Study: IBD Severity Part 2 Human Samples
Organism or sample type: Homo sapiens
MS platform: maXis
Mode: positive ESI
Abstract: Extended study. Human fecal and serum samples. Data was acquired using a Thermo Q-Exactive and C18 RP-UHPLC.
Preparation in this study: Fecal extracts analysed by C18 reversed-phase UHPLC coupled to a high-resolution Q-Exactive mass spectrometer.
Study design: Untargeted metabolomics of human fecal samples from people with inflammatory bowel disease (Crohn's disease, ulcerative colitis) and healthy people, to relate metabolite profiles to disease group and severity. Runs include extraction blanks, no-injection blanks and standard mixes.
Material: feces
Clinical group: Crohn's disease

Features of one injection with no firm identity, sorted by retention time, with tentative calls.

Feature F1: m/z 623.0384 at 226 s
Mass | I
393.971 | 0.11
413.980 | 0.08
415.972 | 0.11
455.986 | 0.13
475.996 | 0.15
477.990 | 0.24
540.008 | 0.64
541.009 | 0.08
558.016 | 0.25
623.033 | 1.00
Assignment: Reads as inorganic or metal-containing ion. This scan alone may not settle the call. Estimated probability 0.78.

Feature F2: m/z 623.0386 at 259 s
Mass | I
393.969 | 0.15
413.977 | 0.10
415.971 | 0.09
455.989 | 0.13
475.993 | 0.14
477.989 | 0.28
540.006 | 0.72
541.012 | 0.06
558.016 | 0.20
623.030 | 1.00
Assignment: Reads as inorganic or metal-containing ion. This scan alone may not settle the call. Estimated probability 0.78.

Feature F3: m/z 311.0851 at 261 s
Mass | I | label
92.050 | 0.29 | C6H6N+
108.044 | 0.51 | C6H6NO+
141.053 | 0.09 | C7H9O3+
154.061 | 0.18 | C6H8N3O2+
155.068 | 0.08 | C8H11O3+
156.011 | 0.18 | C6H6NO2S+
156.076 | 1.00 | C6H10N3O2+
173.058 | 0.08 | 
230.082 | 0.06 | 
245.105 | 0.14 | C12H13N4O2+ (H2O2S lost)
Assignment: [M+H]+ of C12H14N4O4S; best candidate, uncertain: Sulfadimethoxine, COc1cc(NS(=O)(=O)c2ccc(N)cc2)nc(OC)n1. This scan alone may not settle the call. Estimated probability 0.54.
Candidates for C12H14N4O4S [M+H]+, with the chance of each: Sulfadimethoxine, COc1cc(NS(=O)(=O)c2ccc(N)cc2)nc(OC)n1 54%; sulphamoprine, COc1cc(OC)nc(NS(=O)(=O)c2ccc(N)cc2)n1 6%; Sulfadoxine, COc1ncnc(NS(=O)(=O)c2ccc(N)cc2)c1OC 3%; other 37%

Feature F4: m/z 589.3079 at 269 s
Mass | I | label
343.166 | 1.00 | 
344.169 | 0.23 | 
345.172 | 0.03 | 
464.218 | 0.07 | 
465.225 | 0.07 | C28H33O6+
466.232 | 0.04 | 
467.241 | 0.03 | 
587.287 | 0.01 | 
589.302 | 0.11 | C33H41N4O6+ (precursor)
Assignment: [M+H]+ of C33H40N4O6; best candidate, uncertain: C=CC1=C(C)C(CC2=NC(=Cc3[nH]c(CC4NC(=O)C(C)=C4CC)c(C)c3CCC(=O)O)C(CCC(=O)O)=C2C)NC1=O. Class: Tetrapyrroles and derivatives. Estimated probability 0.59.
Candidates for C33H40N4O6 [M+H]+, with the chance of each: C=CC1=C(C)C(CC2=NC(=Cc3[nH]c(CC4NC(=O)C(C)=C4CC)c(C)c3CCC(=O)O)C(CCC(=O)O)=C2C)NC1=O 59%; other 41%

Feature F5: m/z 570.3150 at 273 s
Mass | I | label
255.212 | 0.25 | 
353.180 | 0.51 | C19H29O4S+
394.313 | 0.39 | 
412.321 | 1.00 | 
413.325 | 0.25 | 
430.331 | 0.30 | 
492.279 | 0.27 | C27H42NO5S+ (C2H6O3 lost)
510.288 | 0.95 | C27H44NO6S+ (C2H4O2 lost)
511.292 | 0.37 | 
570.310 | 0.52 | C29H48NO8S+ (precursor)
Assignment: Ion C29H48NO8S+, likely [M+H]+ of C29H47NO8S; structure open. This ion alone may not settle the call. Estimated probability 0.76.

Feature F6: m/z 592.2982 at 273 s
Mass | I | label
255.210 | 0.21 | 
343.168 | 0.14 | 
375.163 | 0.20 | 
485.231 | 0.30 | 
514.259 | 0.26 | 
532.271 | 1.00 | 
533.274 | 0.33 | 
574.280 | 0.15 | C29H45NNaO7S+ (H2O lost)
575.284 | 0.14 | 
592.293 | 0.53 | C29H47NNaO8S+ (precursor)
Assignment: Ion C29H47NNaO8S+, likely [M+Na]+ of C29H47NO8S; structure open. Estimated probability 0.83.

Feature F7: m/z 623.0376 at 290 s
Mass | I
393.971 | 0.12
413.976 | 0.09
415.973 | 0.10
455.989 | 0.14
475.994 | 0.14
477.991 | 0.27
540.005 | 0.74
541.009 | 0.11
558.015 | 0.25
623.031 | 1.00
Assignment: Reads as inorganic or metal-containing ion. This scan alone may not settle the call. Estimated probability 0.78.

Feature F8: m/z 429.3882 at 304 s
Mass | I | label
72.080 | 0.13 | C4H10N+
89.108 | 0.03 | 
107.086 | 0.04 | C8H11+
147.117 | 0.02 | 
173.132 | 0.02 | 
255.211 | 0.03 | 
412.357 | 1.00 | C28H46NO+ (NH3 lost)
413.362 | 0.27 | 
414.366 | 0.06 | 
429.383 | 0.48 | C28H49N2O+ (precursor)
Assignment: Ion formula probably C28H49N2O+. Estimated probability 0.65.
Candidates for C28H48N2O [M+H]+, with the chance of each: CC(CCC(=O)NCCCCN)C1CCC2C3CCC4CC=CCC4(C)C3CCC12C (in silico) 13%; other 87%

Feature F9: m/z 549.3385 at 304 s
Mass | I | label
412.358 | 0.12 | 
413.360 | 0.04 | 
429.384 | 0.65 | C26H50N2NaO+
430.386 | 0.18 | 
431.394 | 0.03 | 
447.241 | 0.04 | 
451.366 | 1.00 | C28H48N2NaO+ (H2O4S lost)
452.369 | 0.36 | 
453.371 | 0.05 | 
527.195 | 0.02 | 
Assignment: Ion C28H50N2NaO5S+, likely [M+Na]+ of C28H50N2O5S; structure open. Class: Steroids and steroid derivatives. This ion alone may not settle the call. Estimated probability 0.89.

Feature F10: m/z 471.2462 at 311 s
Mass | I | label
199.148 | 0.23 | 
215.180 | 0.33 | 
227.142 | 0.29 | C16H19O+
227.182 | 0.23 | C14H27S+
245.153 | 0.26 | 
309.259 | 1.00 | 
310.261 | 0.26 | 
337.255 | 0.25 | 
355.262 | 0.85 | C21H39O2S+
356.271 | 0.28 | 
Assignment: Ion C24H39O7S+, likely [M+H]+ of C24H38O7S; structure open. Estimated probability 0.83.
Candidates for C24H38O7S [M+H]+, with the chance of each: CC(CCC(=O)O)C1CCC2C3CCC4CC(OS(=O)(=O)O)CCC4(C)C3CC(=O)C12C (in silico) 13%; other 87%

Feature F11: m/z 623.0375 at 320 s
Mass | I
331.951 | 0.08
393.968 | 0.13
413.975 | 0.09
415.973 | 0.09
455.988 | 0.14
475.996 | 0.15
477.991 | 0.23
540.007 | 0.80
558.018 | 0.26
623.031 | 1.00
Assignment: Reads as inorganic or metal-containing ion. This scan alone may not settle the call. Estimated probability 0.78.

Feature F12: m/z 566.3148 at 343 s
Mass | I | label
378.862 | 0.21 | 
505.284 | 0.15 | C30H42NaO5+ (CH3NO2 lost)
531.298 | 0.18 | 
548.295 | 1.00 | C31H43NNaO6+ (H2O lost)
549.290 | 0.41 | 
Assignment: Ion C31H45NNaO7+, likely [M+Na]+ of C31H45NO7; structure open. This scan alone may not settle the call. Estimated probability 0.78.
Candidates for C31H45NO7 [M+Na]+, with the chance of each: CC(CCC(=O)Nc1ccc(O)c(C(=O)O)c1)C1CCC2C3C(O)CC4CC(O)CCC4(C)C3CC(O)C12C (in silico) 12%; other 88%

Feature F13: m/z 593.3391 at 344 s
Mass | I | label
124.076 | 0.07 | C7H10NO+
180.102 | 1.00 | C10H14NO2+
181.105 | 0.09 | 
301.156 | 0.08 | 
302.162 | 0.03 | 
303.170 | 0.36 | 
304.171 | 0.09 | 
343.165 | 0.13 | 
344.170 | 0.09 | 
468.251 | 0.08 | 
Assignment: Ion formula probably C33H45N4O6+. This scan alone may not settle the call. Estimated probability 0.73.
Candidates for C33H44N4O6 [M+H]+, with the chance of each: Urobilinogen, CCC1=C(C)C(Cc2[nH]c(Cc3[nH]c(CC4NC(=O)C(C)=C4CC)c(C)c3CCC(=O)O)c(CCC(=O)O)c2C)NC1=O 39%; CCC1=C(C)C(Cc2[nH]c(Cc3[nH]c(CC4NC(=O)C(CC)=C4C)c(C)c3CCC(=O)O)c(CCC(=O)O)c2C)NC1=O 4%; other 57%

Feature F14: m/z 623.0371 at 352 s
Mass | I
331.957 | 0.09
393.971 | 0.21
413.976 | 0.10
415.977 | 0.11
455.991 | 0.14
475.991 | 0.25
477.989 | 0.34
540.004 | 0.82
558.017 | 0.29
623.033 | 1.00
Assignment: Reads as inorganic or metal-containing ion. This scan alone may not settle the call. Estimated probability 0.78.

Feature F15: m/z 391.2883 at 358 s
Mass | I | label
109.101 | 0.21 | C8H13+
119.086 | 0.22 | C9H11+
145.101 | 1.00 | C11H13+
147.116 | 0.32 | C11H15+
149.132 | 0.39 | C11H17+
159.116 | 0.26 | C12H15+
199.148 | 0.38 | C15H19+
201.164 | 0.21 | C15H21+
309.259 | 0.84 | C23H33+ (CH6O4 lost)
355.261 | 0.35 | C24H35O2+ (2 H2O lost)
Assignment: [M+H]+ of C24H38O4; best candidate, uncertain: 12-Ketolithocholic acid, CC(CCC(=O)O)C1CCC2C3CCC4CC(O)CCC4(C)C3CC(=O)C12C. Class: Steroids and steroid derivatives. Estimated probability 0.55.
Candidates for C24H38O4 [M+H]+, with the chance of each: 12-Ketolithocholic acid, CC(CCC(=O)O)C1CCC2C3CCC4CC(O)CCC4(C)C3CC(=O)C12C 55%; CC(CC(O)C(=O)O)C1CCC2C3CCC4CCCCC4(C)C3CC(=O)C12C 5%; 7beta-Hydroxy-12-oxo-5beta-cholan-24-oic Acid, CC(CCC(=O)O)C1CCC2C3C(O)CC4CCCCC4(C)C3CC(=O)C12C 4%; other 36%

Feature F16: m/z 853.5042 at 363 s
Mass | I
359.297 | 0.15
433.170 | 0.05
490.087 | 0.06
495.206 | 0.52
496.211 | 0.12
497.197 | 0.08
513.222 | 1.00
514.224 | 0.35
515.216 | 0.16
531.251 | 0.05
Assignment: Ion formula probably C45H73O15+. This scan alone may not settle the call.

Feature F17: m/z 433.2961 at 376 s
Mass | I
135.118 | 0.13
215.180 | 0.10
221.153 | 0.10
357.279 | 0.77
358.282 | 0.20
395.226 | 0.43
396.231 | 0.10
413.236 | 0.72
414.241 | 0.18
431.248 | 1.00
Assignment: Ion formula probably C24H42NaO5+. This ion alone may not settle the call. Some main peaks are unassigned, so the spectrum may be mixed.

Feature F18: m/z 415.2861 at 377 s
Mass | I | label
135.118 | 0.15 | C10H15+
147.117 | 0.08 | C11H15+
149.131 | 0.08 | 
247.169 | 0.09 | C16H23O2+
357.278 | 0.28 | 
358.283 | 0.13 | 
395.226 | 0.23 | 
396.232 | 0.08 | 
413.237 | 0.31 | 
415.281 | 1.00 | C24H40NaO4+ (precursor)
Assignment: Composition C24H40NaO4+; not identified further. Class: Steroids and steroid derivatives. This scan alone may not settle the call. Estimated probability 0.95.

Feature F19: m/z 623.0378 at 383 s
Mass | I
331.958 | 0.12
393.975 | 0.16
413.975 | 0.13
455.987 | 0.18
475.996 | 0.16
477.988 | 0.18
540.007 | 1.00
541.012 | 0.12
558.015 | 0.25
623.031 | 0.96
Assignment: Reads as inorganic or metal-containing ion. This scan alone may not settle the call. Estimated probability 0.78.

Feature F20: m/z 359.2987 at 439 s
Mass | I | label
79.055 | 0.26 | C6H7+
81.070 | 0.29 | C6H9+
93.070 | 0.47 | C7H9+
95.086 | 1.00 | C7H11+
107.085 | 0.60 | C8H11+
109.102 | 0.40 | C8H13+
121.102 | 0.35 | C9H13+
135.116 | 0.72 | C10H15+
149.133 | 0.39 | C11H17+
163.148 | 0.30 | C12H19+
Assignment: Ion formula probably C24H39O2+. Estimated probability 0.80.

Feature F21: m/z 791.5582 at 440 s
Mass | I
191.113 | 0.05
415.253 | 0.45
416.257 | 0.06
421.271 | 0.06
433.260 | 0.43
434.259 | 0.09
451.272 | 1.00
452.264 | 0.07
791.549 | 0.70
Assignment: Ion formula probably C48H80KO6+. This ion alone may not settle the call. Some main peaks are unassigned, so the spectrum may be mixed.

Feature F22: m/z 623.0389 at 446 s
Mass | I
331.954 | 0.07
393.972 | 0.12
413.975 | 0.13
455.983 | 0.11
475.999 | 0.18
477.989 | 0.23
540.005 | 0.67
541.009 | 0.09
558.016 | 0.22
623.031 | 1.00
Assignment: Reads as inorganic or metal-containing ion. This scan alone may not settle the call. Estimated probability 0.78.

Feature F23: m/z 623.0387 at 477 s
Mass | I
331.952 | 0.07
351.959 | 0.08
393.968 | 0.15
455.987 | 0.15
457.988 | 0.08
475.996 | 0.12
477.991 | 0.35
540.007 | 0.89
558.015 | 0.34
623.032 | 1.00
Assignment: Reads as inorganic or metal-containing ion. This scan alone may not settle the call. Estimated probability 0.78.

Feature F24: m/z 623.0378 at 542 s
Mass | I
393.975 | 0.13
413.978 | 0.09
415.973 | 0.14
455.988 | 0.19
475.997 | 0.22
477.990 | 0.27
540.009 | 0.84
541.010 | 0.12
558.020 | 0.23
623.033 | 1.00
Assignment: Reads as inorganic or metal-containing ion. This scan alone may not settle the call. Estimated probability 0.78.

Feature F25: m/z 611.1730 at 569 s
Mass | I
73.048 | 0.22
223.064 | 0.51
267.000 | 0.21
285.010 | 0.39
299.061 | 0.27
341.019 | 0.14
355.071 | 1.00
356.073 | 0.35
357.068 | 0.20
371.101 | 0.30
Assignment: Reads as siloxane background ion. Estimated probability 0.95.

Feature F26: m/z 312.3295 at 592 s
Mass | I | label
88.075 | 0.10 | C4H10NO+
97.101 | 0.06 | C7H13+
100.076 | 0.05 | C5H10NO+
102.091 | 0.14 | C5H12NO+
114.092 | 0.03 | C6H12NO+
116.109 | 0.05 | 
130.122 | 0.04 | C7H16NO+
149.136 | 0.04 | 
214.221 | 0.06 | 
312.326 | 1.00 | C20H42NO+ (precursor)
Assignment: Ion C20H42NO+, likely [M+H]+ of C20H41NO; structure open. This scan alone may not settle the call. Estimated probability 0.77.
Candidates for C20H41NO [M+H]+, with the chance of each: Icosanamide, CCCCCCCCCCCCCCCCCCCC(N)=O 15%; 3,7,11,15-tetramethylhexadecanamide, CC(C)CCCC(C)CCCC(C)CCCC(C)CC(N)=O 3%; other 82%

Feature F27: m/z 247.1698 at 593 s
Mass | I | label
66.035 | 0.09 | C4H4N+
83.059 | 0.15 | C4H7N2+
107.059 | 0.05 | C6H7N2+
124.087 | 1.00 | C6H10N3+
125.089 | 0.06 | 
133.974 | 0.07 | 
148.087 | 0.22 | C8H10N3+ (C4H9N3 lost)
Assignment: Ion formula probably C12H19N6+. Estimated probability 0.74.

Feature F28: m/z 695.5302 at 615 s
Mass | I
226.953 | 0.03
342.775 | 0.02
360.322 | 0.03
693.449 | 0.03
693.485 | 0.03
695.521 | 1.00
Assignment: Composition C42H72NaO6+; not identified further. This ion alone may not settle the call.

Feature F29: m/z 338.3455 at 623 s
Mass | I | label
69.070 | 0.93 | C5H9+
81.070 | 0.58 | C6H9+
83.086 | 0.65 | C6H11+
93.071 | 0.61 | C7H9+
95.086 | 0.82 | C7H11+
97.065 | 0.61 | C6H9O+
97.101 | 0.97 | C7H13+
100.076 | 0.50 | C5H10NO+
107.086 | 0.54 | C8H11+
135.118 | 1.00 | C10H15+
Assignment: Ion C22H44NO+, likely [M+H]+ of C22H43NO; structure open. This scan alone may not settle the call. Estimated probability 0.78.

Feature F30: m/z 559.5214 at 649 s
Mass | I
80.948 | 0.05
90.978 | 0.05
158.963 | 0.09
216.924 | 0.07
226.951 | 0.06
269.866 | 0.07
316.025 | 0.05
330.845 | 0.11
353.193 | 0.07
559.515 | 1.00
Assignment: Composition C34H68N2NaO2+; not identified further. This ion alone may not settle the call.

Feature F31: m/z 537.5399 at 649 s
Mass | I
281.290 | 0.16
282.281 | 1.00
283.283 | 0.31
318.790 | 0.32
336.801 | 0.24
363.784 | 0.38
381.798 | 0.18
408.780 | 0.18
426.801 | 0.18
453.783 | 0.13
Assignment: Tentatively N-[2-(hexadecanoylamino)ethyl]hexadecanamide, CCCCCCCCCCCCCCCC(=O)NCCNC(=O)CCCCCCCCCCCCCCC or a related isomer (C34H68N2O2, [M+H]+). Some main peaks are unassigned, so the spectrum may be mixed.

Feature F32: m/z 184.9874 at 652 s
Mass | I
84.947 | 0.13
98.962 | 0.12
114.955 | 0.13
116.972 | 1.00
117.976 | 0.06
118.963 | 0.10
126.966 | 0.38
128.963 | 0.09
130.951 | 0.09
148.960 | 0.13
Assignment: Reads as inorganic or metal-containing ion. Estimated probability 0.80.

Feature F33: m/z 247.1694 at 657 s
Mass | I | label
80.948 | 0.04 | 
83.061 | 0.05 | C4H7N2+
107.059 | 0.21 | C6H7N2+
124.088 | 1.00 | C6H10N3+
125.091 | 0.13 | 
148.088 | 0.30 | 
165.115 | 0.07 | 
Assignment: Ion formula probably C12H19N6+. Estimated probability 0.74.

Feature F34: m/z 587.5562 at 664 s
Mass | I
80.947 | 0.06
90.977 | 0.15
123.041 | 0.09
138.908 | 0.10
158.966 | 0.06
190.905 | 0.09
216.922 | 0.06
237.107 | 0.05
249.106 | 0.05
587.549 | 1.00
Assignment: Reads as inorganic or metal-containing ion. This scan alone may not settle the call. Estimated probability 0.78.
